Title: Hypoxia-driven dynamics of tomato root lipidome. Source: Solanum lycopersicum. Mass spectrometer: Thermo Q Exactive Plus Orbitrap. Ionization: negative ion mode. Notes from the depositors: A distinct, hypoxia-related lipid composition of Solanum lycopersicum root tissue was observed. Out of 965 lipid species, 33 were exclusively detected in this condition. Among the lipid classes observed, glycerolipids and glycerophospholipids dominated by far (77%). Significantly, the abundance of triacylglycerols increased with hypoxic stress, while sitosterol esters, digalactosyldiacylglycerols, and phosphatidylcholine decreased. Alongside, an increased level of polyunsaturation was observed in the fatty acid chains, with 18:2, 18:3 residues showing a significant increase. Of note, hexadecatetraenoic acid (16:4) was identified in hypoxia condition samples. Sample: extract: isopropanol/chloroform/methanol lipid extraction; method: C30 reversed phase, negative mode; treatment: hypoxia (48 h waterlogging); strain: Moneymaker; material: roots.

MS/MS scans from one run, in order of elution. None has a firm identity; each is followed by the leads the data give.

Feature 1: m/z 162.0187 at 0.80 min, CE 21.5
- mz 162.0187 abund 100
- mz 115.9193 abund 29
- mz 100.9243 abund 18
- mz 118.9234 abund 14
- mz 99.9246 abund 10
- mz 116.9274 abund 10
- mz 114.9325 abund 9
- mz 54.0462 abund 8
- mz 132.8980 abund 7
Likely inorganic or metal-containing ion.

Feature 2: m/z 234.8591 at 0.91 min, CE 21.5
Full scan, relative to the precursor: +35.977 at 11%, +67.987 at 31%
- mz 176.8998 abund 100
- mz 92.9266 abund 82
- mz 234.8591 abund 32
Likely inorganic or metal-containing ion.

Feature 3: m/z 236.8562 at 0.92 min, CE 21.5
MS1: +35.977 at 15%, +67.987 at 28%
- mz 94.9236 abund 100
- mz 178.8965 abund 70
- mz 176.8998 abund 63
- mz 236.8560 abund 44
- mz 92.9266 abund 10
Likely inorganic or metal-containing ion.

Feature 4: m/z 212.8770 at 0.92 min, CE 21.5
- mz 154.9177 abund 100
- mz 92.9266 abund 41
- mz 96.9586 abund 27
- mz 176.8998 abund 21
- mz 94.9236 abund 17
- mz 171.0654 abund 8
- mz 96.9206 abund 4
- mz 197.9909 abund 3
Likely inorganic or metal-containing ion.

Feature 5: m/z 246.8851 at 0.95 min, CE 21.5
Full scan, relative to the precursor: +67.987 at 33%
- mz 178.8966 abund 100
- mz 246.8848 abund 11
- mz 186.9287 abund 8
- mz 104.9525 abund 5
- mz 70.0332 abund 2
Likely inorganic or metal-containing ion.

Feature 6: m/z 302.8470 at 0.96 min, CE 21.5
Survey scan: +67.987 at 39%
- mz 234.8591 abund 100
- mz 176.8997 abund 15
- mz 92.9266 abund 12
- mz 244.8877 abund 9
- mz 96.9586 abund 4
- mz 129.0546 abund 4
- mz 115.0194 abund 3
Likely inorganic or metal-containing ion.

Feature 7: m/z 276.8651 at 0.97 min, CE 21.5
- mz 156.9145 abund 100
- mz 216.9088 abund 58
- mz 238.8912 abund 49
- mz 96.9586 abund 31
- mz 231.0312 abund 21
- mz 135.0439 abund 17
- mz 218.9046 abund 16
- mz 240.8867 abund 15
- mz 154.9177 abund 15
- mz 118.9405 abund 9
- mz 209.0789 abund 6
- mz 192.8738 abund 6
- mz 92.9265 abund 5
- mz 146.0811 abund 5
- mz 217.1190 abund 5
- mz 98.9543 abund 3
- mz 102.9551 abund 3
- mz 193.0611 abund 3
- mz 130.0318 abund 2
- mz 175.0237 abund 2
Likely inorganic or metal-containing ion.

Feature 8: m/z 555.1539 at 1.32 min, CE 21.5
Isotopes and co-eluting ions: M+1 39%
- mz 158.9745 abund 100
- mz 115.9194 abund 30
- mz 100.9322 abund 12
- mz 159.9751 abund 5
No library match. Candidate ion formulas, none certain: C24H26F3N4O6S- (score 0.12, explains 52%).
